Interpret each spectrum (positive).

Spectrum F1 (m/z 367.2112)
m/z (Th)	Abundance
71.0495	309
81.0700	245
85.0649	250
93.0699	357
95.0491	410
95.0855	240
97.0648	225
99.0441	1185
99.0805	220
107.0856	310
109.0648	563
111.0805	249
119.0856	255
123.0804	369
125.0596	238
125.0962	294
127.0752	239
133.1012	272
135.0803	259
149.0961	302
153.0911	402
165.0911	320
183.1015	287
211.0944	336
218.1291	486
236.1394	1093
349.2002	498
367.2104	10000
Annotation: Best ion formula, uncertain: C18H32NaO6+. RT 2.2 min.
Peak formulas, by exact mass: 71.0495 C4H7O+; 81.0700 C6H9+; 85.0649 C5H9O+; 93.0699 C7H9+; 95.0491 C6H7O+; 95.0855 C7H11+; 97.0648 C6H9O+; 99.0441 C5H7O2+; 99.0805 C6H11O+; 107.0856 C8H11+; 109.0648 C7H9O+; 111.0805 C7H11O+; 119.0856 C9H11+; 125.0596 C7H9O2+; 127.0752 C7H11O2+; 153.0911 C9H13O2+; 165.0911 C10H13O2+; 183.1015 C10H15O3+; 211.0944 C9H16NaO4+; 349.2002 C18H30NaO5+; 367.2104 precursor

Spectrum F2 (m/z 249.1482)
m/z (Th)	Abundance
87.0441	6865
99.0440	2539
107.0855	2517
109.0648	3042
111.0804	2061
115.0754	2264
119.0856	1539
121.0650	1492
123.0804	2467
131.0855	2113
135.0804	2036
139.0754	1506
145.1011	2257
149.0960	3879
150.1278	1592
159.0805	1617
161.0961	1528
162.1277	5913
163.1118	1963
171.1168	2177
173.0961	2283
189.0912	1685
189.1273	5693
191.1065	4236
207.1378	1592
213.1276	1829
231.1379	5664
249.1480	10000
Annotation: C15H21O3+; most likely C15H20O3 as [M+H]+. No structure assigned. RT 2.3 min.
Peak formulas, by exact mass: 87.0441 C4H7O2+; 99.0440 C5H7O2+; 107.0855 C8H11+; 109.0648 C7H9O+; 111.0804 C7H11O+; 115.0754 C6H11O2+; 119.0856 C9H11+; 121.0650 C8H9O+; 131.0855 C10H11+; 139.0754 C8H11O2+; 145.1011 C11H13+; 159.0805 C11H11O+; 161.0961 C11H13O+; 163.1118 C11H15O+; 171.1168 C13H15+; 173.0961 C12H13O+; 189.0912 C12H13O2+; 189.1273 C13H17O+; 191.1065 C12H15O2+; 207.1378 C13H19O2+; 213.1276 C15H17O+; 231.1379 C15H19O2+; 249.1480 precursor

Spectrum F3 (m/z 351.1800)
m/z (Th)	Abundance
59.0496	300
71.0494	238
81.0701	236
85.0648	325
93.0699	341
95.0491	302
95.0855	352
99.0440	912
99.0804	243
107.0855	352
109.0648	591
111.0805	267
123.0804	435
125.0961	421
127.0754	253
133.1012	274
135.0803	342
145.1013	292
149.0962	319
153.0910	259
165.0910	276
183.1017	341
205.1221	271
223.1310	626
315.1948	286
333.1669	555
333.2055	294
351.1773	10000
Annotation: C17H28NaO6+; most likely C17H28O6 as [M+Na]+. No structure assigned. RT 2.3 min.
Peak formulas, by exact mass: 59.0496 C3H7O+; 71.0494 C4H7O+; 81.0701 C6H9+; 85.0648 C5H9O+; 93.0699 C7H9+; 95.0491 C6H7O+; 95.0855 C7H11+; 99.0440 C5H7O2+; 99.0804 C6H11O+; 107.0855 C8H11+; 109.0648 C7H9O+; 111.0805 C7H11O+; 127.0754 C7H11O2+; 145.1013 C11H13+; 153.0910 C9H13O2+; 165.0910 C10H13O2+; 183.1017 C10H15O3+; 205.1221 C13H17O2+; 223.1310 C11H20NaO3+; 333.1669 C17H26NaO5+; 351.1773 precursor

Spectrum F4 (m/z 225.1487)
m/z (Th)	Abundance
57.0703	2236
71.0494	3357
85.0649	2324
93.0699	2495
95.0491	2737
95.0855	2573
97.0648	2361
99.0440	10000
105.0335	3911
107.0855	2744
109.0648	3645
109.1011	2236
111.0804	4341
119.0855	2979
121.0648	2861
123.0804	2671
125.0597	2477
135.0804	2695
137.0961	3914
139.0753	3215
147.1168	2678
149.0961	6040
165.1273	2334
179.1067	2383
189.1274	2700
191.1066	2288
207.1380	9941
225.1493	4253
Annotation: C13H21O3+; most likely C13H20O3 as [M+H]+. No structure assigned. RT 2.4 min.
Peak formulas, by exact mass: 57.0703 C4H9+; 71.0494 C4H7O+; 85.0649 C5H9O+; 93.0699 C7H9+; 95.0491 C6H7O+; 95.0855 C7H11+; 97.0648 C6H9O+; 99.0440 C5H7O2+; 105.0335 C7H5O+; 107.0855 C8H11+; 109.0648 C7H9O+; 109.1011 C8H13+; 111.0804 C7H11O+; 119.0855 C9H11+; 121.0648 C8H9O+; 125.0597 C7H9O2+; 137.0961 C9H13O+; 139.0753 C8H11O2+; 147.1168 C11H15+; 165.1273 C11H17O+; 179.1067 C11H15O2+; 189.1274 C13H17O+; 191.1066 C12H15O2+; 207.1380 C13H19O2+; 225.1493 precursor

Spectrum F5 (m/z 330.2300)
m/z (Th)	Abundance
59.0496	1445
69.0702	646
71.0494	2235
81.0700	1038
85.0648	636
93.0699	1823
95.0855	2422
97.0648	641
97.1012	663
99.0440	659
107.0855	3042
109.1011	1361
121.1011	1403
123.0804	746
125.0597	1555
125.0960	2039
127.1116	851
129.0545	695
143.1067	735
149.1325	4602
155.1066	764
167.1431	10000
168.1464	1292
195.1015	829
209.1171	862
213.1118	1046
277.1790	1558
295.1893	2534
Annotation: Fragments with one fitting formula: 149.1325 C11H17+, 125.0597 C7H9O2+, 109.1011 C8H13+, 107.0855 C8H11+, 97.1012 C7H13+, 95.0855 C7H11+, 93.0699 C7H9+, 85.0648 C5H9O+, 81.0700 C6H9+, 71.0494 C4H7O+, 69.0702 C5H9+, 59.0496 C3H7O+. RT 2.5 min.

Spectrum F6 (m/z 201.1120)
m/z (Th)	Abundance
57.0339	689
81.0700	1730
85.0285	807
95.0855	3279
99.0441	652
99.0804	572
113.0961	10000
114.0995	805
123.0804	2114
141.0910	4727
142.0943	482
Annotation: C10H17O4+; most likely C10H16O4 as [M+H]+. No structure assigned. RT 2.5 min.
Peak formulas, by exact mass: 57.0339 C3H5O+; 81.0700 C6H9+; 85.0285 C4H5O2+; 95.0855 C7H11+; 99.0441 C5H7O2+; 99.0804 C6H11O+; 113.0961 C7H13O+; 141.0910 C8H13O2+

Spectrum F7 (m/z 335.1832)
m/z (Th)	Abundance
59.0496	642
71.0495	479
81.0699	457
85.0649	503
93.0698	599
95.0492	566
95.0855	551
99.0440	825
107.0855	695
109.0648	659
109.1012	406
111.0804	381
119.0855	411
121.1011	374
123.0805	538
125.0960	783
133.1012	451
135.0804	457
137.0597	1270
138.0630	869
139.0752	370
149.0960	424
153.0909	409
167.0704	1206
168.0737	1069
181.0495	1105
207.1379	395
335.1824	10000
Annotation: C17H28NaO5+; most likely C17H28O5 as [M+Na]+. No structure assigned. A better scan would help confirm this. RT 2.5 min.
Peak formulas, by exact mass: 59.0496 C3H7O+; 71.0495 C4H7O+; 81.0699 C6H9+; 85.0649 C5H9O+; 93.0698 C7H9+; 95.0492 C6H7O+; 95.0855 C7H11+; 99.0440 C5H7O2+; 107.0855 C8H11+; 109.0648 C7H9O+; 109.1012 C8H13+; 111.0804 C7H11O+; 119.0855 C9H11+; 137.0597 C8H9O2+; 139.0752 C8H11O2+; 153.0909 C9H13O2+; 167.0704 C9H11O3+; 181.0495 C9H9O4+; 207.1379 C13H19O2+; 335.1824 precursor

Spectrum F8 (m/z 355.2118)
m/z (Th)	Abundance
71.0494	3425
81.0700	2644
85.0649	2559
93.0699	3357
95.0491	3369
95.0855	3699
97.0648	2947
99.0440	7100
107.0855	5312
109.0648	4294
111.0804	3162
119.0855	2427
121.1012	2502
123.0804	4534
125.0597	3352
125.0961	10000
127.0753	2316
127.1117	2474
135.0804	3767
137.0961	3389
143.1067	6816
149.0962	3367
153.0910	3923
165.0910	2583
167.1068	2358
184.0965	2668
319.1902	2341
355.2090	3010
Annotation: Best ion formula, uncertain: C19H31O6+. A better scan would help confirm this. RT 2.5 min.
Peak formulas, by exact mass: 71.0494 C4H7O+; 81.0700 C6H9+; 85.0649 C5H9O+; 93.0699 C7H9+; 95.0491 C6H7O+; 95.0855 C7H11+; 97.0648 C6H9O+; 99.0440 C5H7O2+; 107.0855 C8H11+; 109.0648 C7H9O+; 111.0804 C7H11O+; 119.0855 C9H11+; 125.0597 C7H9O2+; 127.0753 C7H11O2+; 127.1117 C8H15O+; 137.0961 C9H13O+; 143.1067 C8H15O2+; 153.0910 C9H13O2+; 165.0910 C10H13O2+; 167.1068 C10H15O2+; 319.1902 C19H27O4+; 355.2090 precursor

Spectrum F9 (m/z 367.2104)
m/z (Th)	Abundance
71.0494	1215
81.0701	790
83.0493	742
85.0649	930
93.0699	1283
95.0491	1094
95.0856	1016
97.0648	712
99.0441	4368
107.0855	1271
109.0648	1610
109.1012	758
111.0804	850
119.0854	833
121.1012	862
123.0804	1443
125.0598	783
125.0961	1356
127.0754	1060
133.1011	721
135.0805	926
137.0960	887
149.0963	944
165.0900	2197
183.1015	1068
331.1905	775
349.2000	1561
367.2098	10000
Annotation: C20H31O6+; most likely C20H30O6 as [M+H]+. No structure assigned. A better scan would help confirm this. RT 2.6 min.
Peak formulas, by exact mass: 71.0494 C4H7O+; 81.0701 C6H9+; 83.0493 C5H7O+; 85.0649 C5H9O+; 93.0699 C7H9+; 95.0491 C6H7O+; 95.0856 C7H11+; 97.0648 C6H9O+; 99.0441 C5H7O2+; 107.0855 C8H11+; 109.0648 C7H9O+; 109.1012 C8H13+; 111.0804 C7H11O+; 119.0854 C9H11+; 125.0598 C7H9O2+; 127.0754 C7H11O2+; 137.0960 C9H13O+; 183.1015 C10H15O3+; 331.1905 C20H27O4+; 349.2000 C20H29O5+; 367.2098 precursor

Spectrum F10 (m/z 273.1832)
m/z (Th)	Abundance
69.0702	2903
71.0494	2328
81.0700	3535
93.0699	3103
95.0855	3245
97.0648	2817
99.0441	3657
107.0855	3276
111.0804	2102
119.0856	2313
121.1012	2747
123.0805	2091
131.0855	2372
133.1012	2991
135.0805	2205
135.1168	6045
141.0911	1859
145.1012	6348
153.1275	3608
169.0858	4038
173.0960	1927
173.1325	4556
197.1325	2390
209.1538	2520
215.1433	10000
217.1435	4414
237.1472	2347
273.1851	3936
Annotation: Best ion formula, uncertain: C18H25O2+. This ion alone may not settle the call. RT 2.6 min.
Peak formulas, by exact mass: 69.0702 C5H9+; 71.0494 C4H7O+; 81.0700 C6H9+; 93.0699 C7H9+; 95.0855 C7H11+; 97.0648 C6H9O+; 99.0441 C5H7O2+; 107.0855 C8H11+; 111.0804 C7H11O+; 119.0856 C9H11+; 131.0855 C10H11+; 135.1168 C10H15+; 141.0911 C8H13O2+; 145.1012 C11H13+; 153.1275 C10H17O+; 173.0960 C12H13O+; 173.1325 C13H17+; 197.1325 C15H17+; 209.1538 C13H21O2+; 215.1433 C15H19O+; 273.1851 precursor

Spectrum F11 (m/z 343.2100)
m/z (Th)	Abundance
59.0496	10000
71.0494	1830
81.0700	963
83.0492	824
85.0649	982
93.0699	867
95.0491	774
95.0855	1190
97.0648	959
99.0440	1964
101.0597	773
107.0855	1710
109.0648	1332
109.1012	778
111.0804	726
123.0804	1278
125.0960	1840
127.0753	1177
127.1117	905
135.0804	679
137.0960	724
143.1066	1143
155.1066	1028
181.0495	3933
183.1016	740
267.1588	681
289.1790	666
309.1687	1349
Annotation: C18H31O6+; most likely C18H30O6 as [M+H]+. No structure assigned. RT 2.6 min.
Peak formulas, by exact mass: 59.0496 C3H7O+; 71.0494 C4H7O+; 81.0700 C6H9+; 83.0492 C5H7O+; 85.0649 C5H9O+; 93.0699 C7H9+; 95.0491 C6H7O+; 95.0855 C7H11+; 97.0648 C6H9O+; 99.0440 C5H7O2+; 101.0597 C5H9O2+; 107.0855 C8H11+; 109.0648 C7H9O+; 109.1012 C8H13+; 111.0804 C7H11O+; 127.0753 C7H11O2+; 127.1117 C8H15O+; 137.0960 C9H13O+; 143.1066 C8H15O2+; 155.1066 C9H15O2+; 181.0495 C9H9O4+; 183.1016 C10H15O3+; 267.1588 C15H23O4+; 289.1790 C18H25O3+; 309.1687 C17H25O5+

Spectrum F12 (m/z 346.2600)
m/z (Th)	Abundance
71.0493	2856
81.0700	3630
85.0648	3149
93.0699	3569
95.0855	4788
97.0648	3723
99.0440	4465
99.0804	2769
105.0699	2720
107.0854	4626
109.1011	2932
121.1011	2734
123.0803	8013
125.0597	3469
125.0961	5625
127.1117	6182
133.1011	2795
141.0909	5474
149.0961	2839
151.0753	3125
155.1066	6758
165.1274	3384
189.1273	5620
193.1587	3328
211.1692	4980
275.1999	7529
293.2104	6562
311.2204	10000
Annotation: C18H36NO5+; most likely C18H32O5 as [M+NH4]+. No structure assigned. RT 2.6 min.
Peak formulas, by exact mass: 71.0493 C4H7O+; 81.0700 C6H9+; 85.0648 C5H9O+; 93.0699 C7H9+; 95.0855 C7H11+; 97.0648 C6H9O+; 99.0440 C5H7O2+; 99.0804 C6H11O+; 105.0699 C8H9+; 107.0854 C8H11+; 109.1011 C8H13+; 125.0597 C7H9O2+; 127.1117 C8H15O+; 141.0909 C8H13O2+; 151.0753 C9H11O2+; 155.1066 C9H15O2+; 165.1274 C11H17O+; 189.1273 C13H17O+; 211.1692 C13H23O2+; 275.1999 C18H27O2+; 293.2104 C18H29O3+; 311.2204 C18H31O4+

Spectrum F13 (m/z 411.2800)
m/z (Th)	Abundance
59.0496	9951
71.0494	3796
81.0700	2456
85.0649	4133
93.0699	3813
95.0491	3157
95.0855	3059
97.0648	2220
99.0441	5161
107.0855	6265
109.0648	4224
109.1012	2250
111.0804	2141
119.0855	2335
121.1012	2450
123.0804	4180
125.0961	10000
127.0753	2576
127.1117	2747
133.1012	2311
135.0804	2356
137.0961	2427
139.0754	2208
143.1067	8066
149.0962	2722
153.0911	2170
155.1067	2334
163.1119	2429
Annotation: Fragments with one fitting formula: 163.1119 C11H15O+, 155.1067 C9H15O2+, 143.1067 C8H15O2+, 137.0961 C9H13O+, 119.0855 C9H11+, 111.0804 C7H11O+, 109.1012 C8H13+, 109.0648 C7H9O+, 107.0855 C8H11+, 99.0441 C5H7O2+, 97.0648 C6H9O+, 95.0855 C7H11+, 93.0699 C7H9+, 85.0649 C5H9O+, 81.0700 C6H9+, 71.0494 C4H7O+, 59.0496 C3H7O+. RT 2.7 min.

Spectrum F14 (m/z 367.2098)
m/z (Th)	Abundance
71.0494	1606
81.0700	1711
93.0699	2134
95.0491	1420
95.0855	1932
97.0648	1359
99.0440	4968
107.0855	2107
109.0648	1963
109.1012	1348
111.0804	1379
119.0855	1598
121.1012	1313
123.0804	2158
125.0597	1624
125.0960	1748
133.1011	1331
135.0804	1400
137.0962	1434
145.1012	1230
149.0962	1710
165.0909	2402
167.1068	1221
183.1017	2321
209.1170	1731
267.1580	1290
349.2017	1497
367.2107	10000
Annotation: C20H31O6+; most likely C20H30O6 as [M+H]+. No structure assigned. RT 2.7 min.
Peak formulas, by exact mass: 71.0494 C4H7O+; 81.0700 C6H9+; 93.0699 C7H9+; 95.0491 C6H7O+; 95.0855 C7H11+; 97.0648 C6H9O+; 99.0440 C5H7O2+; 107.0855 C8H11+; 109.0648 C7H9O+; 109.1012 C8H13+; 111.0804 C7H11O+; 119.0855 C9H11+; 125.0597 C7H9O2+; 137.0962 C9H13O+; 145.1012 C11H13+; 165.0909 C10H13O2+; 167.1068 C10H15O2+; 183.1017 C10H15O3+; 209.1170 C12H17O3+; 267.1580 C15H23O4+; 349.2017 C20H29O5+; 367.2107 precursor

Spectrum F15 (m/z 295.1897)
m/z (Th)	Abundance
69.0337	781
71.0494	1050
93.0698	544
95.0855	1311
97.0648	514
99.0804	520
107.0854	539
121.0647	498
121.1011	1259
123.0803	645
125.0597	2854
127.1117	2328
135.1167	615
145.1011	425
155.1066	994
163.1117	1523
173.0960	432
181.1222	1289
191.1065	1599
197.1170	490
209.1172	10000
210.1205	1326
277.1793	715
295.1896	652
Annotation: C17H27O4+; most likely C17H26O4 as [M+H]+. No structure assigned. RT 2.7 min.
Peak formulas, by exact mass: 69.0337 C4H5O+; 71.0494 C4H7O+; 93.0698 C7H9+; 95.0855 C7H11+; 97.0648 C6H9O+; 99.0804 C6H11O+; 107.0854 C8H11+; 121.0647 C8H9O+; 125.0597 C7H9O2+; 127.1117 C8H15O+; 135.1167 C10H15+; 145.1011 C11H13+; 155.1066 C9H15O2+; 163.1117 C11H15O+; 181.1222 C11H17O2+; 191.1065 C12H15O2+; 197.1170 C11H17O3+; 209.1172 C12H17O3+; 277.1793 C17H25O3+; 295.1896 precursor

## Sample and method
Source: Homo sapiens
MS platform: Q Exactive
Sample: material: oral cavity swab; time: day 5; extract: ethanol-water (9:1); method: C18 reverse phase, positive ESI, Q Exactive
Accession: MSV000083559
